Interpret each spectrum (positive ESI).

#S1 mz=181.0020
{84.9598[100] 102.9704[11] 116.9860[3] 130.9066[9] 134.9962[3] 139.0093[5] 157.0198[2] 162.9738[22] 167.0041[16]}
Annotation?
Reads as inorganic or metal-containing ion. RT = 107 s

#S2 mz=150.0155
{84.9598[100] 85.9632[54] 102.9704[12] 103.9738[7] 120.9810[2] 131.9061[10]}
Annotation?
Reads as inorganic or metal-containing ion. RT = 108 s

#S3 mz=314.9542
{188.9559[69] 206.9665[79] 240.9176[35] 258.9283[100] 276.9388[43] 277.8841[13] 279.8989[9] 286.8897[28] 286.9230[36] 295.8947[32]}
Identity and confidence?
Reads as inorganic or metal-containing ion. RT = 108 s

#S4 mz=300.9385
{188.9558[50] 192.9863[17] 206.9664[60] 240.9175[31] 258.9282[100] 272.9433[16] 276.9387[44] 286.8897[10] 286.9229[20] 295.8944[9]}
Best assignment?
Reads as inorganic or metal-containing ion. RT = 108 s

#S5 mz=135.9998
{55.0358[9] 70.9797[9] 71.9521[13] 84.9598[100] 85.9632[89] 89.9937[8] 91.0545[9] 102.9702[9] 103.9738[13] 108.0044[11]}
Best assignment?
Reads as inorganic or metal-containing ion. RT = 108 s

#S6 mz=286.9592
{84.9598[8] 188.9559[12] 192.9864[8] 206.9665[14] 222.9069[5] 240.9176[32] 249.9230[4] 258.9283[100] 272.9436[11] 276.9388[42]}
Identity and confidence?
Reads as inorganic or metal-containing ion. RT = 109 s

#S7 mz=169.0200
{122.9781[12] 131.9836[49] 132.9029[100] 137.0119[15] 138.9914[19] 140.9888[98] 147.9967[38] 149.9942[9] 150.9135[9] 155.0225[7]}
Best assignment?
Mass differences fit C2H4 to 140.9888, C2H6O to 122.9781. RT = 109 s

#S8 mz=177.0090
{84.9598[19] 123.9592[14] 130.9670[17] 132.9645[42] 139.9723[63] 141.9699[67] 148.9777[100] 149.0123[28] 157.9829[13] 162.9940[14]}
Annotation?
Reads as inorganic or metal-containing ion. RT = 109 s

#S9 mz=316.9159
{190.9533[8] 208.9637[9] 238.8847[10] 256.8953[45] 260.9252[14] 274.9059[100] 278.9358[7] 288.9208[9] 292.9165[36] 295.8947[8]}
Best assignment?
Reads as inorganic or metal-containing ion. RT = 109 s

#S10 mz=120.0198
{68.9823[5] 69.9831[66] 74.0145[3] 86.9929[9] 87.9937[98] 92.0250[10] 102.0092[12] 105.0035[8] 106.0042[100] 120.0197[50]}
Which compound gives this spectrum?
Ion formula probably C5H2N3O+. May be an in-source fragment. RT = 109 s

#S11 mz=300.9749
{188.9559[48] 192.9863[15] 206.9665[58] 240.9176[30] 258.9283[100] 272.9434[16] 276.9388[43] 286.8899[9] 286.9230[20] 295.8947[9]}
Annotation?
Reads as inorganic or metal-containing ion. A better scan would help confirm this. RT = 110 s

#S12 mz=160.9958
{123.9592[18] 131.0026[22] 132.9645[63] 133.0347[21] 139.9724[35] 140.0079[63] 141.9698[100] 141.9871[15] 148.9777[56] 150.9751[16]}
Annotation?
Mass differences fit C2H4 to 132.9645. RT = 110 s

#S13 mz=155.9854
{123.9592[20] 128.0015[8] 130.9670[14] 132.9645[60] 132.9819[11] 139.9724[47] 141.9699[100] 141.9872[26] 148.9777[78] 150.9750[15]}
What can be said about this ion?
Reads as inorganic or metal-containing ion. RT = 111 s

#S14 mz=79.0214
{61.0109[22](C2H5S+ (loss of H2O)) 62.0187[5] 62.9901[2] 63.9979[66] 79.0213[100](precursor)}
What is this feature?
C2H6OS, seen as [M+H]+; assigned to Dimethyl sulfoxide, C[S+](C)[O-]. RT = 111 s.
Chance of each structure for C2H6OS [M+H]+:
- Dimethyl sulfoxide, C[S+](C)[O-]: 90%
- none of these: 10%

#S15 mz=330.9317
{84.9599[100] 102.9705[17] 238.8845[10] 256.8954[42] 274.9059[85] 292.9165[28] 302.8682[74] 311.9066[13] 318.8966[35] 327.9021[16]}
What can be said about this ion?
Reads as inorganic or metal-containing ion. RT = 111 s

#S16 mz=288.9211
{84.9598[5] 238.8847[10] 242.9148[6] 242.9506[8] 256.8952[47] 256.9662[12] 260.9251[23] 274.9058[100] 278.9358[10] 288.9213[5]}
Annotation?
Reads as inorganic or metal-containing ion. RT = 112 s

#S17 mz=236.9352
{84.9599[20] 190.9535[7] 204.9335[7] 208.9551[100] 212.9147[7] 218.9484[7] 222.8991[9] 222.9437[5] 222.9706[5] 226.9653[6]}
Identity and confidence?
Reads as inorganic or metal-containing ion. RT = 113 s

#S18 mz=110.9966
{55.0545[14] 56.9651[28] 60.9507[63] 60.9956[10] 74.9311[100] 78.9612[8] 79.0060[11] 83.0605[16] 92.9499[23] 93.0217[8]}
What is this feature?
Probably not a sample metabolite as such: calcium adduct ion, CaCH6NONa+. A better scan would help confirm this. RT = 113 s

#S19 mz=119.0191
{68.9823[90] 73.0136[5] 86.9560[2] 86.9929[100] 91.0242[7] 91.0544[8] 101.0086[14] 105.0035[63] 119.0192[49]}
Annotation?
Probably not a sample metabolite as such: magnesium adduct ion, MgC2H7O4+. RT = 113 s

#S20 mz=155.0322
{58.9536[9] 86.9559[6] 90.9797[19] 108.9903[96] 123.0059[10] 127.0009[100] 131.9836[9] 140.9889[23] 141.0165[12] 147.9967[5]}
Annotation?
Mass differences fit C2H4 to 127.0009, C2H6O to 108.9903. RT = 114 s

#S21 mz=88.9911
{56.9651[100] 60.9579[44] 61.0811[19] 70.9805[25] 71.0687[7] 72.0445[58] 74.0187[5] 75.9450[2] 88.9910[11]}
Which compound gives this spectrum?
Reads as inorganic or metal-containing ion. A better scan would help confirm this. RT = 114 s

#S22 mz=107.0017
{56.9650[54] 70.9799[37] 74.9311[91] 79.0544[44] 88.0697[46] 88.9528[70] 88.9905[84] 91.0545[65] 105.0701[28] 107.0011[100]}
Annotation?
Reads as inorganic or metal-containing ion. A better scan would help confirm this. RT = 114 s

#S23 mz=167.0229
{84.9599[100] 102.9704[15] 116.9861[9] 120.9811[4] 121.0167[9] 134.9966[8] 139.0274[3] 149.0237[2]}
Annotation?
Probably not a sample metabolite as such: calcium adduct ion, CaC3H11O5+. RT = 114 s

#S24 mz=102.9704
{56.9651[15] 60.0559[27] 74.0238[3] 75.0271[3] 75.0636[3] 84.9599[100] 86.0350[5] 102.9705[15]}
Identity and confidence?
Mass differences fit H2O to 84.9599, CH2O2 to 56.9651. RT = 115 s

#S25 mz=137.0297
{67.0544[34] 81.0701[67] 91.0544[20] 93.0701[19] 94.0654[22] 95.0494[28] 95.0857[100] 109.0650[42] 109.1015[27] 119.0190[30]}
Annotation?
Probably not a sample metabolite as such: magnesium adduct ion, MgC2H9O5+. A better scan would help confirm this. RT = 115 s

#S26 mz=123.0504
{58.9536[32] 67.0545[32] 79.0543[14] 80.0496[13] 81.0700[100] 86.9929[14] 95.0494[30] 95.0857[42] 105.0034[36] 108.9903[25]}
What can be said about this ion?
Unassigned. RT = 115 s

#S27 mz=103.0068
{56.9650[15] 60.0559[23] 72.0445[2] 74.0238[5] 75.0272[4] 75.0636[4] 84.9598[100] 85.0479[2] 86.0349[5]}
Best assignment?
Probably not a sample metabolite as such: calcium adduct ion, CaC2H7O2+. RT = 116 s

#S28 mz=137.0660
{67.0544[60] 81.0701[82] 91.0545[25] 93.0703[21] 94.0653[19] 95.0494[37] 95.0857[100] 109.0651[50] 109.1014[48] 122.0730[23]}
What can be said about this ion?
No annotation. RT = 116 s

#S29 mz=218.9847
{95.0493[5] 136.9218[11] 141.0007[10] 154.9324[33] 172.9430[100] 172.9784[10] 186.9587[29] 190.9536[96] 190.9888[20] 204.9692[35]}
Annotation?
Ion formula probably C7H4N2NaO3S+. The call may need more than this one scan. RT = 117 s

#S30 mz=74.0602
{56.0498[100](C3H6N+ (loss of H2O)) 57.0450[22] 74.0602[96](precursor)}
What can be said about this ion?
Likely formula C3H7NO ([M+H]+, ion C3H8NO+). A better scan would help confirm this. RT = 117 s.
Chance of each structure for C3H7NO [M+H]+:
- N-Methylacetamide, CNC(C)=O: 31%
- Dimethylformamide, CN(C)C=O: 7%
- Oxazolidine, C1COCN1: 4%
- Acetone oxime, CC(C)=NO: 4%
- Propanamide, CCC(N)=O: 4%
- none of these: 50%

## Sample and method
Instrument: Q Exactive HF
Preparation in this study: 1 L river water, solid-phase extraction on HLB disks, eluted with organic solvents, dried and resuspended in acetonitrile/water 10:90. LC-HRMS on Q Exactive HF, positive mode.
Method: LC-HRMS Q Exactive HF, positive mode
Extract: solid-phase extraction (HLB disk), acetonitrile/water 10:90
Setting: river, Luxembourg monitoring
Material: river surface water
Title: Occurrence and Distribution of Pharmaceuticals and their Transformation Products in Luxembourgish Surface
